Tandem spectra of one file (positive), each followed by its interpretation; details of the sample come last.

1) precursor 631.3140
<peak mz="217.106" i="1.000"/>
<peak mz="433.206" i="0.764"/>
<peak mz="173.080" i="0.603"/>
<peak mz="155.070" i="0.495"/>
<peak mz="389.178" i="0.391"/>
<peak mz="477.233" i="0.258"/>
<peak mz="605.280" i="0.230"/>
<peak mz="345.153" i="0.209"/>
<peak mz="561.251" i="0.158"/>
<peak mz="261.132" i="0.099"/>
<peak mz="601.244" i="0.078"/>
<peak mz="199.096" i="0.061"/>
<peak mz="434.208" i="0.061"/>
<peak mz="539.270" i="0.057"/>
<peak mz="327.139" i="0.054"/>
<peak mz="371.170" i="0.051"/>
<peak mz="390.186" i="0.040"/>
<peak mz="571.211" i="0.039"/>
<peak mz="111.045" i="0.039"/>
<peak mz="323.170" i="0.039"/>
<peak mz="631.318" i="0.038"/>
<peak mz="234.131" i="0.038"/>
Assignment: Tentative formulas, best first: C34H47O11+, score 0.14. It comes off at 20 s.

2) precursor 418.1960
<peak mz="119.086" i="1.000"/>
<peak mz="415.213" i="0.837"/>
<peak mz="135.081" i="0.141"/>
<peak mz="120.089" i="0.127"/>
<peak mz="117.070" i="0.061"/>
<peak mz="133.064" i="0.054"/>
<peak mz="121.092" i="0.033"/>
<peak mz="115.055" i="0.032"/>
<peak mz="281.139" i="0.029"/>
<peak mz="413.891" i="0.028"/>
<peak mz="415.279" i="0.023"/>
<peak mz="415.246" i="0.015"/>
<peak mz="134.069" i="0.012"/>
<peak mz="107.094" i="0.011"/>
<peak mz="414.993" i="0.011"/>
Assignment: Small ions: 135.081 C9H11O+, 119.086 C9H11+, 117.070 C9H9+. It comes off at 37 s.

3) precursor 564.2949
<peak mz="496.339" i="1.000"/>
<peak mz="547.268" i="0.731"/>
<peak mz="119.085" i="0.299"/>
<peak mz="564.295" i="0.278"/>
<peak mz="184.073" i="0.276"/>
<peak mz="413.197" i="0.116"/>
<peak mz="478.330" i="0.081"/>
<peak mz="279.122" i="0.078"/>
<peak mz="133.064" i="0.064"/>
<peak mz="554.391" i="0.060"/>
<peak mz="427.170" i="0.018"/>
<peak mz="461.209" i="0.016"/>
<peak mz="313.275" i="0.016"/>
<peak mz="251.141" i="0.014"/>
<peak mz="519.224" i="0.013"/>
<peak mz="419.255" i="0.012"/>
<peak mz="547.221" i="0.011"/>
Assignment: Neutral losses: NH3 to 547.268. Small ions: 119.085 C9H11+. It comes off at 92 s.

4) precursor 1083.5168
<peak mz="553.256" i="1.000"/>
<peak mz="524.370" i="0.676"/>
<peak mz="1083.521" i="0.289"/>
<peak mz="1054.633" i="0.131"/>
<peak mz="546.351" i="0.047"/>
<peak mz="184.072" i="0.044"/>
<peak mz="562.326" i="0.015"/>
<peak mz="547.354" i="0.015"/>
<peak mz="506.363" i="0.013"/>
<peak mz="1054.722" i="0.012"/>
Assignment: Ion formula probably C66H76NaO12+. Another ion of the same compound would help confirm this. Much of the strong signal is not assigned to this ion. It comes off at 135 s.

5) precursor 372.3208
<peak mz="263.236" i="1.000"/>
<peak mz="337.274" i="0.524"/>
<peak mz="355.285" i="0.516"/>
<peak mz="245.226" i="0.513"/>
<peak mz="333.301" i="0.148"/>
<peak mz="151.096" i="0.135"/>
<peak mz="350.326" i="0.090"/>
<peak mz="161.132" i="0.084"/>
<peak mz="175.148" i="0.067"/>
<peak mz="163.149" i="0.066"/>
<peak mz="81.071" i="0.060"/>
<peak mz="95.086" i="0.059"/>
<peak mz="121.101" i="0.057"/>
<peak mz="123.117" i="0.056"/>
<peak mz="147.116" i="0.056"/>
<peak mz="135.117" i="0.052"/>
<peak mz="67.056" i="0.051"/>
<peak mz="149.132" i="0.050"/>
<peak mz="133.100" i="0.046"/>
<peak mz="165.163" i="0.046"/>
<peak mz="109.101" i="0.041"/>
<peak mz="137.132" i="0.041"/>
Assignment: Small ions: 163.149 C12H19+, 161.132 C12H17+, 149.132 C11H17+, 135.117 C10H15+, 123.117 C9H15+, 121.101 C9H13+, 95.086 C7H11+. Tentative formulas, best first: C20H42N3O3+, score 0.10. It comes off at 138 s.

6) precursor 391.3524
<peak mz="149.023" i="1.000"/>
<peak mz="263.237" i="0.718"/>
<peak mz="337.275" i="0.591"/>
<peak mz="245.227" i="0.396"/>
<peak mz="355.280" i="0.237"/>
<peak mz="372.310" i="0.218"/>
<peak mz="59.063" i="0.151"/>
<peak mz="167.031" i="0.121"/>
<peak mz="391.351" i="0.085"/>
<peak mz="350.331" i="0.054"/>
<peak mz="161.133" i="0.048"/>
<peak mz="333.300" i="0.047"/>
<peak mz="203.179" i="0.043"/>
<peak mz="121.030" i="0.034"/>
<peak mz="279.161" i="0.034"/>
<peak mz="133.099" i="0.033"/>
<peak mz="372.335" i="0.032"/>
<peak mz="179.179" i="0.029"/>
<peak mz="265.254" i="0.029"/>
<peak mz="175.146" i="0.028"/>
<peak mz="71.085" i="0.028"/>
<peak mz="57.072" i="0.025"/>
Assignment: Ion formula probably C21H47N2O4+. Another ion of the same compound would help confirm this. It comes off at 139 s.

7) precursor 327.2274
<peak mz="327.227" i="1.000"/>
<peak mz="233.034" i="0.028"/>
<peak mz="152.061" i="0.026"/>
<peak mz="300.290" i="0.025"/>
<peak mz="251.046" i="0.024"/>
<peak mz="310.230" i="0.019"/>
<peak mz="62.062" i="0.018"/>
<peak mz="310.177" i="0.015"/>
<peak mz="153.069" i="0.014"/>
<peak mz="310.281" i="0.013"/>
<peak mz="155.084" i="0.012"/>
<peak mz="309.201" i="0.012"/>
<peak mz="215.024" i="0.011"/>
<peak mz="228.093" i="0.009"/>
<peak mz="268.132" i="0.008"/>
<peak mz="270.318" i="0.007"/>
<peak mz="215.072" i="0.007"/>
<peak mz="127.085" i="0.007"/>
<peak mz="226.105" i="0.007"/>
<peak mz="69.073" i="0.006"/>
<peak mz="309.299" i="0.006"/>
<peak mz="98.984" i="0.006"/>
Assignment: Unknown. It comes off at 153 s.

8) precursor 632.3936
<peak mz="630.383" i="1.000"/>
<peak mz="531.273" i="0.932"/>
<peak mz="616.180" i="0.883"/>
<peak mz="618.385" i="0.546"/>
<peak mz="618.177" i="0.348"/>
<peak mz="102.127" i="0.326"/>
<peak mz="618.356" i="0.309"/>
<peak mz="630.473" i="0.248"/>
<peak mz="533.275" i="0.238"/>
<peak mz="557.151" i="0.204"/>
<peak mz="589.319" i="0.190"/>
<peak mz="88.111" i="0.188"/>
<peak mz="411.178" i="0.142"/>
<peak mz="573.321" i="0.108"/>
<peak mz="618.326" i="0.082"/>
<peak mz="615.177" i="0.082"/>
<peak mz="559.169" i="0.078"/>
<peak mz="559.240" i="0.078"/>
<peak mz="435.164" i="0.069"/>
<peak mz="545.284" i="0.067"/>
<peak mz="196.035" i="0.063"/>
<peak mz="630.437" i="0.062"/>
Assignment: Neutral losses: C3H9N to 573.321. Small ions: 102.127 C6H16N+, 88.111 C5H14N+. It comes off at 185 s.

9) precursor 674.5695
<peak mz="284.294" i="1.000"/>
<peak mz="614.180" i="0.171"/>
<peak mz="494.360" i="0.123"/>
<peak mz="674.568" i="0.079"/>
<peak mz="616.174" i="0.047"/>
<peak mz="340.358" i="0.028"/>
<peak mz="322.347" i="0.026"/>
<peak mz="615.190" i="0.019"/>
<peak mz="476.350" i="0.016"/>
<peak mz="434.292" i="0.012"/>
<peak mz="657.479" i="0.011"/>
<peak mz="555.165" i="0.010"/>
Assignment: Tentative formulas, best first: C42H76NO5+, score 0.20. It comes off at 235 s.

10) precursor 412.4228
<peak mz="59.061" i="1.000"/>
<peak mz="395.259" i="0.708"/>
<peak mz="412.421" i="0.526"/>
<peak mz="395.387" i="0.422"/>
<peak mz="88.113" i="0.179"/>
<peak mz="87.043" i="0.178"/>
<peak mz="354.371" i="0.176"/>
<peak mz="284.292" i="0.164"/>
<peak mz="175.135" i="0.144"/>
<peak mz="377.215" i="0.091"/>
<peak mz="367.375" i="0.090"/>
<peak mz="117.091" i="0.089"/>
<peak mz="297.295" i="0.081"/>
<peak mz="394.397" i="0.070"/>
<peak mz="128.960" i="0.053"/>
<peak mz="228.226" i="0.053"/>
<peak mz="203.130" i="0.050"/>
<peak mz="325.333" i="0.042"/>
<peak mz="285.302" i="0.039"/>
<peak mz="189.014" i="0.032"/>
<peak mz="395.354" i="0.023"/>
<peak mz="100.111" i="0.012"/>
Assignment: Small ions: 88.113 C5H14N+, 87.043 C4H7O2+. It comes off at 307 s.

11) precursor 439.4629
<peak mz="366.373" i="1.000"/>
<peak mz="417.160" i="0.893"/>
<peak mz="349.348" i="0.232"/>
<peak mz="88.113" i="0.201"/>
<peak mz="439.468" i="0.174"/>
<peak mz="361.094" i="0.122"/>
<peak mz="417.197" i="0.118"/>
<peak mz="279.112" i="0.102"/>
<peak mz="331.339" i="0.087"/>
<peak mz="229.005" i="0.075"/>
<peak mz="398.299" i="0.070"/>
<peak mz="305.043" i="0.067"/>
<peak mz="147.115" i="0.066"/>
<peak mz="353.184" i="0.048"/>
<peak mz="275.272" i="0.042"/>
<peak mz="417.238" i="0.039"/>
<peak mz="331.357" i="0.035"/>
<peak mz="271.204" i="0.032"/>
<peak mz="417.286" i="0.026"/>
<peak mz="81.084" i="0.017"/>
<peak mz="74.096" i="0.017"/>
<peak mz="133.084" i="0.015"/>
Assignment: Fragment formulas: 366.373 C24H48NO+, 88.113 C5H14N+. Ion formula probably C28H59N2O+. It comes off at 325 s.

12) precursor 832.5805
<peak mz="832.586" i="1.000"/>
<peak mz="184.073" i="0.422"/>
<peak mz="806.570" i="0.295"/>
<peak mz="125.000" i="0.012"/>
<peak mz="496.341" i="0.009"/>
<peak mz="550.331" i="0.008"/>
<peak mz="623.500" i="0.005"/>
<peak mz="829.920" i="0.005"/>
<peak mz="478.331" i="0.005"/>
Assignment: Ion formula probably C46H84NNaO8P+. It comes off at 370 s.

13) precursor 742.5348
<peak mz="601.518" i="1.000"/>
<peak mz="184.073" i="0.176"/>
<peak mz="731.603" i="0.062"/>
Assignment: Neutral losses: C2H8NO4P to 601.518. Assigned ions: 601.518 C39H69O4+, 184.073 C5H15NO4P+. Ion formula probably C41H77NO8P+. It comes off at 398 s.

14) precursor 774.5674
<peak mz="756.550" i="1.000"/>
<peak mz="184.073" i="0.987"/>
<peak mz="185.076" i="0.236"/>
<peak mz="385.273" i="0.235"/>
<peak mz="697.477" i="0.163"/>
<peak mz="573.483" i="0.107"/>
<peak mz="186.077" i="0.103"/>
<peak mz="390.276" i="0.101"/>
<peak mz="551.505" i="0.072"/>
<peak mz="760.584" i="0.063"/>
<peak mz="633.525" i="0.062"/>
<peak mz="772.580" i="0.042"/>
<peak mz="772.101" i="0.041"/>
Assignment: Assigned ions: 756.550 C42H79NO8P+, 697.477 C39H70O8P+, 551.505 C35H67O4+, 390.276 C20H41NO4P+, 184.073 C5H15NO4P+. Likely the lipid PC 34:2;O (C42H80NO9P, [M+H]+). It comes off at 404 s.

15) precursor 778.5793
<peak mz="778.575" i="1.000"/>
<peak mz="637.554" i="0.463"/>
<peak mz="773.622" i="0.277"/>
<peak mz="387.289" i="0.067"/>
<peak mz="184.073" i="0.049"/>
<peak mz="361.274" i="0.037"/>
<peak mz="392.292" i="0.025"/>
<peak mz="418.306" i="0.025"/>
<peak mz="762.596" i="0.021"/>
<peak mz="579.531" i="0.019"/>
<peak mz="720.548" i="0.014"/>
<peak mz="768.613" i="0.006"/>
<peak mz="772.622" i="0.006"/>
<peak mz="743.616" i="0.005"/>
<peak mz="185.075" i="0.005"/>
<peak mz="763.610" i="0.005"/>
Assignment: Composition C45H81NO7P+; not identified further. It comes off at 443 s.

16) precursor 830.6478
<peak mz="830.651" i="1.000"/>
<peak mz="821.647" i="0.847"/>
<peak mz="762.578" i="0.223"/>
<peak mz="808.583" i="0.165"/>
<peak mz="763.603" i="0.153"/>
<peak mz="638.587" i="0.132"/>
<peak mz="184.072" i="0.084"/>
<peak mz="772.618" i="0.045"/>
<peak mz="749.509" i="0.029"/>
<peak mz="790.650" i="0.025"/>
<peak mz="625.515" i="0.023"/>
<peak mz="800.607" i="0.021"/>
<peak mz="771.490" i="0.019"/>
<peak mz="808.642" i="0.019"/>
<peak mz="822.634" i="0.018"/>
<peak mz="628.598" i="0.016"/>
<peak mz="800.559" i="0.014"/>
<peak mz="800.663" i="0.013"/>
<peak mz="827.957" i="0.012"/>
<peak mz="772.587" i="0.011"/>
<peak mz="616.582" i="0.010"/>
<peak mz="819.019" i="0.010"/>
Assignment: Composition C48H89NNaO8+; not identified further. Another ion of the same compound would help confirm this. It comes off at 456 s.

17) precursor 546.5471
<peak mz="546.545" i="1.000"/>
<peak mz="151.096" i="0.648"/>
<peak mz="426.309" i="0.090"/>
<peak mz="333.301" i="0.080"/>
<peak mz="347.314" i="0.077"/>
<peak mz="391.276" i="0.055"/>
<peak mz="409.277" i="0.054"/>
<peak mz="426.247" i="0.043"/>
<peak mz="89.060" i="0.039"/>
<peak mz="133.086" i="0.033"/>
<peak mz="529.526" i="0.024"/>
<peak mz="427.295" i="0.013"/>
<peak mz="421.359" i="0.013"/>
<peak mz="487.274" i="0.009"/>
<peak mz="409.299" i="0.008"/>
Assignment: Small ions: 133.086 C6H13O3+, 89.060 C4H9O2+. It comes off at 486 s.

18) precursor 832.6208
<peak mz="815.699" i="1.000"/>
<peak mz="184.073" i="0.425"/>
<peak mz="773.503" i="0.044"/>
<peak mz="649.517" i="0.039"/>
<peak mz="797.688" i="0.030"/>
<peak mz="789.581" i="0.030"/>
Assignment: Ion formula probably C49H87NO7P+. It comes off at 502 s.

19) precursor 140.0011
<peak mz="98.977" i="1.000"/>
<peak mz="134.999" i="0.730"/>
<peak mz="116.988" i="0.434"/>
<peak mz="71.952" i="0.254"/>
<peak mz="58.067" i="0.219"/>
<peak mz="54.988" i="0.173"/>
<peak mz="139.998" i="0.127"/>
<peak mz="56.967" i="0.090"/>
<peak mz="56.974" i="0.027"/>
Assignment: Likely inorganic or metal-containing ion. It comes off at 516 s.

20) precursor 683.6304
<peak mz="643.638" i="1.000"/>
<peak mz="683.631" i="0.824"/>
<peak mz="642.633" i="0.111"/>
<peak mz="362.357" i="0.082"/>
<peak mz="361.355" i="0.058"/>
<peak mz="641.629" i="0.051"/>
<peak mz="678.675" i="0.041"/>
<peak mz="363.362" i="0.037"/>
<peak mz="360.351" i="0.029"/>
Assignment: Tentative formulas, best first: C41H83N2O5+, score 0.15. It comes off at 558 s.

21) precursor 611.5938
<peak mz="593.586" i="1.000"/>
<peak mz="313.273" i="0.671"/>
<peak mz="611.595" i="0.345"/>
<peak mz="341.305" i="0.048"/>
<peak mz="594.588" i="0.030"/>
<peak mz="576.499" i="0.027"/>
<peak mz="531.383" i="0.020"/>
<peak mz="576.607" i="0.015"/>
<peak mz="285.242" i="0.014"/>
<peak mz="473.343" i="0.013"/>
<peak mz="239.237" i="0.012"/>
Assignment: Ion formula probably C39H79O4+. It comes off at 562 s.

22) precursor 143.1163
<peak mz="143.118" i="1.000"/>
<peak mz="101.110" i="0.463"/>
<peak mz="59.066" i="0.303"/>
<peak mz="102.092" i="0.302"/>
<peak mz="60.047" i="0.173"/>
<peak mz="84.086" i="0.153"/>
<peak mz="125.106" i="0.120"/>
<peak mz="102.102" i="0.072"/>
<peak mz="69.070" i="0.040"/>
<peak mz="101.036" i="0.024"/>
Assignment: Neutral losses: H2O to 125.106. Small ions: 102.102 C4H12N3+, 69.070 C5H9+. It comes off at 571 s.

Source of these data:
Source: Mus musculus
Material: plasma
Treatment: maternal Mediterranean diet plus BPA
Time: 10 months
Dataset: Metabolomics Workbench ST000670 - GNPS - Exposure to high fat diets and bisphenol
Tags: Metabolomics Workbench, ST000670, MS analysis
